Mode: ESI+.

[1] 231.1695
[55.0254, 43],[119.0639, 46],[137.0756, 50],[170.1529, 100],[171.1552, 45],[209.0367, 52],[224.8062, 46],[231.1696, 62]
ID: Composition C11H23N2O3+; not identified further. A better scan would help confirm this. The spectrum may be mixed. RT = 3.5 min Collision energy 35.

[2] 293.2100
[95.0487, 57] [C6H7O+],[101.0591, 100] [C5H9O2+],[187.8515, 58]
ID: Tentative composition C18H29O3+. Estimated probability 0.79. RT = 3.5 min Collision energy 35.
Structure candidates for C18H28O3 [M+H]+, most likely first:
- 7% methyl 11-phenoxyundecanoate, COC(=O)CCCCCCCCCCOc1ccccc1
- 4% 2-(3-tert-butyl-4-propoxyphenyl)-2-ethyl-1,3-dioxolane, CCCOc1ccc(C2(CC)OCCO2)cc1C(C)(C)C
- 89% not listed

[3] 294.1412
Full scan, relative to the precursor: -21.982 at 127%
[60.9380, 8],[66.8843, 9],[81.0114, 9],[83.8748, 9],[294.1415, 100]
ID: Composition C12H21N3NaO4+; not identified further. Another ion of the same compound would help confirm this. RT = 3.5 min Collision energy 35.

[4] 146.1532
[58.0648, 5] [C3H8N+],[61.9660, 4],[62.9287, 11],[84.0804, 100] [C5H10N+],[86.0596, 9],[87.0630, 14],[122.9689, 6],[128.0701, 4],[146.1532, 32] [C8H20NO+ precursor]
ID: Tentatively 2-(Diisopropylamino)ethanol, CC(C)N(CCO)C(C)C or a related isomer (C8H19NO, [M+H]+). Class: Organonitrogen compounds. A better scan would help confirm this. Estimated probability 0.56. The spectrum may be mixed. RT = 3.5 min Collision energy 35.
Structure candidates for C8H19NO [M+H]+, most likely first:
- 41% 2-(Diisopropylamino)ethanol, CC(C)N(CCO)C(C)C
- 59% not listed

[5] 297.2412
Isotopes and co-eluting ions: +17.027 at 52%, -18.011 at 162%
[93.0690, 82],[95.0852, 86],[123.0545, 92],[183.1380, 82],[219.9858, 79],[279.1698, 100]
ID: Likely formula C18H32O3 ([M+H]+, ion C18H33O3+). RT = 3.5 min Collision energy 35.

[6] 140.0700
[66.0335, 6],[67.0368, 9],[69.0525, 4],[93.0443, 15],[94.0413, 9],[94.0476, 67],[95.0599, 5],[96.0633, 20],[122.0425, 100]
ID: Tentative composition C7H10NO2+. A better scan would help confirm this. Some main peaks are unassigned, so the spectrum may be mixed. The spectrum may be mixed. RT = 3.5 min Collision energy 35.

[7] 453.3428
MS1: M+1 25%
[100.1117, 20] [C6H14N+],[110.9786, 11],[124.9855, 10],[166.0864, 10] [C9H12NO2+],[182.1530, 13] [C11H20NO+],[209.1647, 13] [C12H21N2O+],[210.1486, 22] [C12H20NO2+],[226.1909, 13] [C12H24N3O+],[250.2682, 10],[354.9965, 9],[381.8009, 11],[395.3622, 14],[435.3317, 26] [C24H43N4O3+],[453.3427, 100] [C24H45N4O4+ precursor]
ID: Composition C24H45N4O4+; not identified further. Class: Lactams. A better scan would help confirm this. Estimated probability 0.97. RT = 3.5 min Collision energy 35.

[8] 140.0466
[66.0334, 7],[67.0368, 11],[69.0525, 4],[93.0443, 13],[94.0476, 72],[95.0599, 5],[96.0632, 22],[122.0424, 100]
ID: Formula: undetermined. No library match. The spectrum may be mixed. RT = 3.5 min Collision energy 35.

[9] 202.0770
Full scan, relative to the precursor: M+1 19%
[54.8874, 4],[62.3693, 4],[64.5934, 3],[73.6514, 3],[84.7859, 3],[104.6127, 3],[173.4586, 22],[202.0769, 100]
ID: Likely inorganic or metal-containing ion. A better scan would help confirm this. Estimated probability 0.78. RT = 3.5 min Collision energy 35.

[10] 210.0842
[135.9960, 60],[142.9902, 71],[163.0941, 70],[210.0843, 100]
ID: Tentative composition C7H13N3NaO3+. Another ion of the same compound would help confirm this. RT = 3.5 min Collision energy 35.

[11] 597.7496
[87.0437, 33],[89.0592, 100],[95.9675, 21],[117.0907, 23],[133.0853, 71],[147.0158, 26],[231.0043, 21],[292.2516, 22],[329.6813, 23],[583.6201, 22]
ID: Formula: undetermined. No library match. The spectrum may be mixed. RT = 3.5 min Collision energy 35.

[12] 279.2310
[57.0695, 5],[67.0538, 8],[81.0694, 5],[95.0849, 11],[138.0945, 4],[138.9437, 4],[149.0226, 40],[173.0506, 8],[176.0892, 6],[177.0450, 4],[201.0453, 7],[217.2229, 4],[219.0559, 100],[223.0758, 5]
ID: Composition C18H31O2+; not identified further. A better scan would help confirm this. The spectrum may be mixed. RT = 3.5 min Collision energy 35.

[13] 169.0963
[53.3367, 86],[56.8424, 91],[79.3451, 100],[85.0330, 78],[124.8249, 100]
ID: Tentative composition C8H13N2O2+. A better scan would help confirm this. Some main peaks are unassigned, so the spectrum may be mixed. RT = 3.5 min Collision energy 35.

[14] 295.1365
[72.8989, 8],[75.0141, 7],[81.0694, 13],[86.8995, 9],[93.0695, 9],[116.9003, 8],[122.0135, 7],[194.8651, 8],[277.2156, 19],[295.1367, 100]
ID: Composition C11H20N4NaO4+; not identified further. Another ion of the same compound would help confirm this. The spectrum may be mixed. RT = 3.5 min Collision energy 35.

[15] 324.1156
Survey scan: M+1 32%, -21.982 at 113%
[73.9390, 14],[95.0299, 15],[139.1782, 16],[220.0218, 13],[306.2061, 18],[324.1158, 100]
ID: Composition C12H19N3NaO6+; not identified further. A better scan would help confirm this. RT = 3.6 min Collision energy 35.

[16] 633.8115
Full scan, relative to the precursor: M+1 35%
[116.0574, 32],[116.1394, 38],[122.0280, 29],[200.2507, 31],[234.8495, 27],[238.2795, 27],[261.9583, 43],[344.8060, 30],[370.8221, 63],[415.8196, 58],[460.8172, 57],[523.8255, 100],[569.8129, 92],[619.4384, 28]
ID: Likely inorganic or metal-containing ion. Estimated probability 0.65. RT = 3.6 min Collision energy 35.

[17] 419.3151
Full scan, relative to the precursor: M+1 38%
[82.0738, 12],[85.1007, 19] [C6H13+],[132.1227, 14],[149.0227, 100] [C8H5O3+],[162.8205, 14],[227.1054, 13] [C15H15O2+],[306.7871, 14],[388.2211, 14]
ID: Composition C26H43O4+; not identified further. Class: Benzene and substituted derivatives. A better scan would help confirm this. Estimated probability 0.97. RT = 3.6 min Collision energy 35.
Structure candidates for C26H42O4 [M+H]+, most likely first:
- 27% Diisononyl phthalate, CC(C)CCCCCCOC(=O)c1ccccc1C(=O)OCCCCCCC(C)C
- 4% Maxacalcitol, C=C1C(=CC=C2CCCC3(C)C2CCC3C(C)OCCC(C)(C)O)CC(O)CC1O
- 4% Octyl decyl phthalate, CCCCCCCCCCOC(=O)c1ccccc1C(=O)OCCCCCCCC
- 3% CC(C)CCCCCCCCCCCOC(=O)c1ccccc1C(=O)OCC(C)C
- 62% not listed

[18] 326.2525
[71.0854, 15] [C5H11+],[86.8920, 12],[88.1115, 100],[98.9837, 21],[103.0936, 11],[124.9862, 13],[180.9563, 12],[186.2206, 59] [C12H28N+]
ID: Tentative composition C15H36NO6+. Another ion of the same compound would help confirm this. Estimated probability 0.73. The spectrum may be mixed. RT = 3.7 min Collision energy 35.

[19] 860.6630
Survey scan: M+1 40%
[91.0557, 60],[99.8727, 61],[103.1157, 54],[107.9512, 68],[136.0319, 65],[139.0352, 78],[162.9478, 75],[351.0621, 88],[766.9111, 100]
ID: Tentative composition C44H94NO14+. A better scan would help confirm this. Some main peaks are unassigned, so the spectrum may be mixed. RT = 3.7 min Collision energy 35.

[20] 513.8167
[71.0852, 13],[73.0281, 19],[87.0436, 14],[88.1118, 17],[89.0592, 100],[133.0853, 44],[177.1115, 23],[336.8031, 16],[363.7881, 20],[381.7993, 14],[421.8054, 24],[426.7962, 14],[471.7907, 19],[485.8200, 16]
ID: Likely inorganic or metal-containing ion. A better scan would help confirm this. Estimated probability 0.78. The spectrum may be mixed. RT = 3.7 min Collision energy 35.

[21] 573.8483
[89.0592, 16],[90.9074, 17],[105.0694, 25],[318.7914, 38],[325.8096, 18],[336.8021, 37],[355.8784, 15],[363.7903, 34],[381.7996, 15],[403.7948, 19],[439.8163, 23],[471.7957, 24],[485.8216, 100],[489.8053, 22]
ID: Likely inorganic or metal-containing ion. Estimated probability 0.65. RT = 3.7 min Collision energy 35.

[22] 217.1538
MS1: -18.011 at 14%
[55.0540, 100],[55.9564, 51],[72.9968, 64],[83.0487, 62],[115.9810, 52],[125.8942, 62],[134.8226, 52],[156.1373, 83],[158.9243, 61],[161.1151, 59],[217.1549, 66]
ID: Composition C10H21N2O3+; not identified further. A better scan would help confirm this. RT = 3.7 min Collision energy 35.

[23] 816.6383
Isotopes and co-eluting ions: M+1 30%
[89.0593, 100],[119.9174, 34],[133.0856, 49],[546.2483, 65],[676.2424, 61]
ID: Tentatively CCCCCCCCCCCCCCCCCCOCCOCCOCCOCCOCCOCCOCCOCCOCCOCCOCCOCCO or a related isomer (C42H86O13, [M+NH4]+). Some main peaks are unassigned, so the spectrum may be mixed. RT = 3.7 min Collision energy 35.

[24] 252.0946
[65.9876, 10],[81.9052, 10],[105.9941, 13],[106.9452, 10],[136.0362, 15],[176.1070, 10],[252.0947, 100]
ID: Composition C9H15N3NaO4+; not identified further. Another ion of the same compound would help confirm this. RT = 3.7 min Collision energy 35.

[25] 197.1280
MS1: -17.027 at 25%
[54.9204, 8],[69.0444, 100] [C3H5N2+],[87.0317, 10],[88.0451, 8],[98.0595, 11] [C5H8NO+],[115.9537, 9],[155.0850, 12],[197.1279, 42] [C10H17N2O2+ precursor]
ID: Tentative composition C10H17N2O2+. Estimated probability 0.83. RT = 3.7 min Collision energy 35.

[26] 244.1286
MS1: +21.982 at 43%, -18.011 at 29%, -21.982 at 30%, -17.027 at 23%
[59.0488, 43] [C3H7O+],[68.0263, 24],[70.0649, 26] [C4H8N+],[101.0592, 66] [C5H9O2+],[111.0255, 25],[120.8609, 26],[122.0602, 28] [C7H8NO+],[181.0850, 28],[212.1024, 44] [C9H14N3O3+],[214.1180, 42] [C9H16N3O3+],[244.1284, 100] [C10H18N3O4+ precursor]
ID: Tentative composition C10H18N3O4+. A better scan would help confirm this. Estimated probability 0.82. RT = 3.7 min Collision energy 35.

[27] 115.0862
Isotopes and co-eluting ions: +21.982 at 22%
[55.0540, 100] [C4H7+],[62.0464, 33],[92.0605, 33],[98.0596, 57] [C5H8NO+],[109.0717, 32]
ID: Likely formula C5H10N2O ([M+H]+, ion C5H11N2O+). Estimated probability 0.79. RT = 3.8 min Collision energy 35.
Structure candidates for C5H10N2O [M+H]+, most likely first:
- 21% 1,3-diazepan-2-one, O=C1NCCCCN1
- 21% pyrrolidine-1-carboxamide, NC(=O)N1CCCC1
- 58% not listed

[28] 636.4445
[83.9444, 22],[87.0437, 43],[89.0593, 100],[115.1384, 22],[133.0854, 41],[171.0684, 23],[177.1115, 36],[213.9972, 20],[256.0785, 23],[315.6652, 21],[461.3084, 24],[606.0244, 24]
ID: Formula: undetermined. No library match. RT = 3.8 min Collision energy 35.

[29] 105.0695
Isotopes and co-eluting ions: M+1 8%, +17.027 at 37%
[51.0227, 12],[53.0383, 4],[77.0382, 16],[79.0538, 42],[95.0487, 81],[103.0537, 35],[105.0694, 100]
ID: Composition C8H9+; not identified further. RT = 3.8 min Collision energy 35.

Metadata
Sample origin: Homo sapiens
Instrument: Obitrap ID-X Tribrid
Study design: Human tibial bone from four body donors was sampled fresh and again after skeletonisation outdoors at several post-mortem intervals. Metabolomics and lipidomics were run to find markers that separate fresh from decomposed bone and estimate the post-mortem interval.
Run details: decomposition stage: Skeletonised; method: HILIC, positive ESI, metabolomics; clinical group: deceased body donor; time: 872 days post-mortem; material: tibial bone
Project: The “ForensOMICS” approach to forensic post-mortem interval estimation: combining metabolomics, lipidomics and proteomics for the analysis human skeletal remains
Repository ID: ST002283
